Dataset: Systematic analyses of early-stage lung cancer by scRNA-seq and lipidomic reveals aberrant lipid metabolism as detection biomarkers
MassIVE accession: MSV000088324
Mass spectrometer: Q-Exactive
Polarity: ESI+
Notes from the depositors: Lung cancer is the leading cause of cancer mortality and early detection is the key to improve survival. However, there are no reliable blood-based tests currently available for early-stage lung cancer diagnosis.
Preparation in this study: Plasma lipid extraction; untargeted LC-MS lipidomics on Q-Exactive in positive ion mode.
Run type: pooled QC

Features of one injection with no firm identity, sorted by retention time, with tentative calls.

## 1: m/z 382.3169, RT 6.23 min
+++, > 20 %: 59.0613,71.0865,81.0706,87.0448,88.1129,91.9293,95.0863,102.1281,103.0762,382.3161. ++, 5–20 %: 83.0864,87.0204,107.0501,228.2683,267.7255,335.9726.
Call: Small ions: 102.1281 C6H16N+, 95.0863 C7H11+, 88.1129 C5H14N+, 87.0448 C4H7O2+, 83.0864 C6H11+, 81.0706 C6H9+, 71.0865 C5H11+, 59.0613 C2H7N2+. Ranked ion formulas (unconfirmed): C20H40N5O2+ (score 0.32, explains 86%).

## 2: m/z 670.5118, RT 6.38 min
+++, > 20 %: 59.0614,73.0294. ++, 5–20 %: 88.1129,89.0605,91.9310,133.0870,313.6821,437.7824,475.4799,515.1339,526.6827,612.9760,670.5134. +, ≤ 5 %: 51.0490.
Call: Small ions: 89.0605 C4H9O2+, 88.1129 C5H14N+, 73.0294 C3H5O2+, 59.0614 C2H7N2+. Often a marker: 89.0605 (polyethylene glycol unit); isomers are possible.

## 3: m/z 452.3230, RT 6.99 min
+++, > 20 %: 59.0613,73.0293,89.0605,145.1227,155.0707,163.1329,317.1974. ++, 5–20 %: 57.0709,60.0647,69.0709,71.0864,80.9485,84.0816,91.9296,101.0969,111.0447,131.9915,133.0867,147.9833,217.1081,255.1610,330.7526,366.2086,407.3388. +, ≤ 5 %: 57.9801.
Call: Composition C22H46NO8+; not identified further. (p = 0.97).
Annotated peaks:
  57.0709 C4H9+
  69.0709 C5H9+
  71.0864 C5H11+
  73.0293 C3H5O2+
  89.0605 C4H9O2+
  101.0969 C6H13O+
  111.0447 C6H7O2+
  133.0867 C6H13O3+
  145.1227 C8H17O2+
  155.0707 C8H11O3+
  163.1329 C8H19O3+
  217.1081 C10H17O5+

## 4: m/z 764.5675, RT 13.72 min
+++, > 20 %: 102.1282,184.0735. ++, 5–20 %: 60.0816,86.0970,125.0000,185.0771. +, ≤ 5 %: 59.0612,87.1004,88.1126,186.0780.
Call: Small ions: 102.1282 C6H16N+, 86.0970 C5H12N+, 60.0816 C3H10N+.
